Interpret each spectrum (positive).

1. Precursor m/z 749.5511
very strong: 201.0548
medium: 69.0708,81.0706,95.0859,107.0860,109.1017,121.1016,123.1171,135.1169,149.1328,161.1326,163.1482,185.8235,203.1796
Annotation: Ion formula probably C51H73O4+. This ion alone may not settle the call. It comes off at 23.4 min.
Peaks: 203.1796: C15H23+ | 201.0548: C12H9O3+ | 163.1482: C12H19+ | 161.1326: C12H17+ | 149.1328: C11H17+ | 135.1169: C10H15+ | 123.1171: C9H15+ | 121.1016: C9H13+ | 109.1017: C8H13+ | 107.0860: C8H11+ | 95.0859: C7H11+ | 81.0706: C6H9+ | 69.0708: C5H9+

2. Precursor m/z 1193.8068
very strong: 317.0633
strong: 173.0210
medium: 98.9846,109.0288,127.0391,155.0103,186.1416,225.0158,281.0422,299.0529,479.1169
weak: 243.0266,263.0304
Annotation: By mass alone: 127.0391 C6H7O3+, 109.0288 C6H5O2+. It comes off at 23.6 min.

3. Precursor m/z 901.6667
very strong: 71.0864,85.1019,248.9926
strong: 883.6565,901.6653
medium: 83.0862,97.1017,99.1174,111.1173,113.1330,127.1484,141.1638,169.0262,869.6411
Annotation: [M+H]+ of C47H98O11P2; a weak lead is PGP-Me, COP(=O)(O)OCC(O)COP(=O)(O)OCC(COCCC(C)CCCC(C)CCCC(C)CCCC(C)C)OCCC(C)CCCC(C)CCCC(C)CCCC(C)C or something close to it. It comes off at 23.5 min.
Candidates for C47H98O11P2 [M+H]+, with the chance of each: PGP-Me, COP(=O)(O)OCC(O)COP(=O)(O)OCC(COCCC(C)CCCC(C)CCCC(C)CCCC(C)C)OCCC(C)CCCC(C)CCCC(C)CCCC(C)C, p=54% | something else, p=46%
Peaks: 901.6653: precursor | 869.6411: C46H95O10P2+ (loss of CH4O) | 248.9926: C4H11O8P2+ | 169.0262: C4H10O5P+ | 141.1638: C10H21+ | 127.1484: C9H19+ | 113.1330: C8H17+ | 111.1173: C8H15+ | 99.1174: C7H15+ | 97.1017: C7H13+ | 85.1019: C6H13+ | 83.0862: C6H11+ | 71.0864: C5H11+

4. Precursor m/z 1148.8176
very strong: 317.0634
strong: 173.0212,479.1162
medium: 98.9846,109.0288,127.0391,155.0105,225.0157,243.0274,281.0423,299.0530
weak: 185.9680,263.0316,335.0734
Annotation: By mass alone: 127.0391 C6H7O3+, 109.0288 C6H5O2+. It comes off at 23.5 min.

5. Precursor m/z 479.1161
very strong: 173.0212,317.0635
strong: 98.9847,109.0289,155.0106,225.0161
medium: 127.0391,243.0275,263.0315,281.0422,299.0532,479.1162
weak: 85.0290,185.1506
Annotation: Precursor loses C6H10O5 to 317.0635, C6H12O6 to 299.0532, C12H20O10 to 155.0106. By mass alone: 127.0391 C6H7O3+, 109.0289 C6H5O2+. It comes off at 23.5 min.

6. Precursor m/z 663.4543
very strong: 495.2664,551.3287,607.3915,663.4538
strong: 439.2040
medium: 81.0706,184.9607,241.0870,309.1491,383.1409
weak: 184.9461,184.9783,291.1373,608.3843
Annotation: Likely Tris(2,4-di-tert-butylphenyl)phosphate, CC(C)(C)c1ccc(OP(=O)(Oc2ccc(C(C)(C)C)cc2C(C)(C)C)Oc2ccc(C(C)(C)C)cc2C(C)(C)C)c(C(C)(C)C)c1 (C42H63O4P, [M+H]+). It comes off at 23.5 min.

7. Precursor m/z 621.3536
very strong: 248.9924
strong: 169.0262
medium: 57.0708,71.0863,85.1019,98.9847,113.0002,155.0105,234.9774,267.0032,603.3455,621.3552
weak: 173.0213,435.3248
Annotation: C27H59O11P2+; most likely C27H58O11P2 as [M+H]+. No structure assigned. It comes off at 23.5 min.
Peaks: 621.3552: precursor | 603.3455: C27H57O10P2+ (loss of H2O) | 435.3248: C23H48O5P+ | 234.9774: C3H9O8P2+ | 173.0213: C3H10O6P+ | 169.0262: C4H10O5P+ | 155.0105: C3H8O5P+ | 113.0002: CH6O4P+ | 98.9847: H4O4P+ | 85.1019: C6H13+ | 71.0863: C5H11+ | 57.0708: C4H9+

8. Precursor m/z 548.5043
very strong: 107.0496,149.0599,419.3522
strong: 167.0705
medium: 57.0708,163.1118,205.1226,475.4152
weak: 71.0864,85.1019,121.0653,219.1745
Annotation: [M+NH4]+ of C35H62O3; probably Irganox 1076, CCCCCCCCCCCCCCCCCCOC(=O)CCc1cc(C(C)(C)C)c(O)c(C(C)(C)C)c1 or a near isomer. Class: Fatty Acyls. It comes off at 23.5 min.
Candidates for C35H62O3 [M+NH4]+, with the chance of each: Irganox 1076, CCCCCCCCCCCCCCCCCCOC(=O)CCc1cc(C(C)(C)C)c(O)c(C(C)(C)C)c1, p=73% | octadecyl 3-(2,3-ditert-butyl-4-hydroxyphenyl)propanoate, CCCCCCCCCCCCCCCCCCOC(=O)CCc1ccc(O)c(C(C)(C)C)c1C(C)(C)C, p=5% | something else, p=22%
Peaks: 205.1226: C13H17O2+ | 167.0705: C9H11O3+ | 163.1118: C11H15O+ | 149.0599: C9H9O2+ | 107.0496: C7H7O+ | 71.0864: C5H11+ | 57.0708: C4H9+

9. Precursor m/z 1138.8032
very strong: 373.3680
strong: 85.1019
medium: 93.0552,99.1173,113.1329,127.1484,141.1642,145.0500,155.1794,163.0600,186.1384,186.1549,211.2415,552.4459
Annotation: By mass alone: 145.0500 C6H9O4+, 141.1642 C10H21+, 127.1484 C9H19+, 113.1329 C8H17+, 99.1173 C7H15+, 93.0552 C3H9O3+, 85.1019 C6H13+. It comes off at 23.5 min.

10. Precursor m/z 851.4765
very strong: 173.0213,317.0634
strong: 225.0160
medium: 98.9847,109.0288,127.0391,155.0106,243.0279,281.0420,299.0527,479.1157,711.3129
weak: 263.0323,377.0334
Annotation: By mass alone: 127.0391 C6H7O3+, 109.0288 C6H5O2+. It comes off at 23.5 min.

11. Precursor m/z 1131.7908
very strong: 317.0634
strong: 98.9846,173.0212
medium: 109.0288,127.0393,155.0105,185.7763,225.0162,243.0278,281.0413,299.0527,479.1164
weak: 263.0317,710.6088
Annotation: By mass alone: 127.0393 C6H7O3+, 109.0288 C6H5O2+. It comes off at 23.4 min.

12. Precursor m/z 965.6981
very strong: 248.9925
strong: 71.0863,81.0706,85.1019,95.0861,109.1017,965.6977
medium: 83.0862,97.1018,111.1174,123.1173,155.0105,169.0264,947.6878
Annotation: By mass alone: 123.1173 C9H15+, 111.1174 C8H15+, 109.1017 C8H13+, 97.1018 C7H13+, 95.0861 C7H11+, 85.1019 C6H13+, 83.0862 C6H11+, 81.0706 C6H9+, 71.0863 C5H11+. It comes off at 23.5 min.

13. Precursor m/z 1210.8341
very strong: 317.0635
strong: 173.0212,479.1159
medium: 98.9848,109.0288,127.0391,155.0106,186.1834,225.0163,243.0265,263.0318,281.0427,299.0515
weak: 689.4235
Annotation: By mass alone: 127.0391 C6H7O3+, 109.0288 C6H5O2+. It comes off at 23.5 min.

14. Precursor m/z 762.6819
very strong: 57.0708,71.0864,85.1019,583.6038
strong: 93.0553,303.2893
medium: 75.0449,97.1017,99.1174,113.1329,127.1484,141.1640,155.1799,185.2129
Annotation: By mass alone: 155.1799 C11H23+, 141.1640 C10H21+, 127.1484 C9H19+, 113.1329 C8H17+, 99.1174 C7H15+, 97.1017 C7H13+, 93.0553 C3H9O3+, 85.1019 C6H13+, 75.0449 C3H7O2+. It comes off at 23.5 min.

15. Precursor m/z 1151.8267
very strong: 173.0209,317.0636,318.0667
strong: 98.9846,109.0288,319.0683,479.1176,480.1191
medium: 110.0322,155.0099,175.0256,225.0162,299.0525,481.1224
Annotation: By mass alone: 109.0288 C6H5O2+. It comes off at 23.5 min.

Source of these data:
Source: Halapricum desulfurican
Acquired on: Q Exactive
Strain: HSR12-1
Material: archaeal cells, intact polar lipids
Dataset: Lipidome of archaea From Hypersaline Lakes1
Keywords: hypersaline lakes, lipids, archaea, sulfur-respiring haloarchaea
